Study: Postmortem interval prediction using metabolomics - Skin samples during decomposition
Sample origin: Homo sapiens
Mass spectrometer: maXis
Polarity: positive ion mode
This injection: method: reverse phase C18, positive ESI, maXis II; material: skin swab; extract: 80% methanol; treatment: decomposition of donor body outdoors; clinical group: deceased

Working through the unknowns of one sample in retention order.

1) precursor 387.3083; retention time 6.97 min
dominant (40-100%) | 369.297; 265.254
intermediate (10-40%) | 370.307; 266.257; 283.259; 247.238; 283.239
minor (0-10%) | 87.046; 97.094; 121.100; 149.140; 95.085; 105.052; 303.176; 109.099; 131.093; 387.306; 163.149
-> Best ion formula, uncertain: C22H43O5+.
Fragment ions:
  m/z 387.306 C22H43O5+ precursor
  m/z 369.297 C22H41O4+
  m/z 283.239 C21H31+
  m/z 265.254 C18H33O+
  m/z 163.149 C12H19+
  m/z 121.100 C9H13+
  m/z 95.085 C7H11+
Possible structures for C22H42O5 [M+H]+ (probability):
  1,1,1-trihydroxybutan-2-yl (Z)-octadec-9-enoate, CCCCCCCCC=CCCCCCCCC(=O)OC(CC)C(O)(O)O 5%
  2-(2-hydroxyethoxy)ethyl (Z,12R)-12-hydroxyoctadec-9-enoate, CCCCCCC(O)CC=CCCCCCCCC(=O)OCCOCCO 4%
  something else 91%

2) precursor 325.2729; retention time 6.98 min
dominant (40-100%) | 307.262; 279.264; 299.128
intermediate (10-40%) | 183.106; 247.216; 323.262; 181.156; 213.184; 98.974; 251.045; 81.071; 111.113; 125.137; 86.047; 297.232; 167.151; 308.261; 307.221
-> Best ion formula, uncertain: C20H37O3+.

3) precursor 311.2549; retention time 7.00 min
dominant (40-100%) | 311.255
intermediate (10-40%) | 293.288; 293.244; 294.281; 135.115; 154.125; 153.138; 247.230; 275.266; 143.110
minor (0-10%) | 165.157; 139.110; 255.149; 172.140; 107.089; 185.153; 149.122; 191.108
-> Best ion formula, uncertain: C19H35O3+. This scan alone may not settle the call.
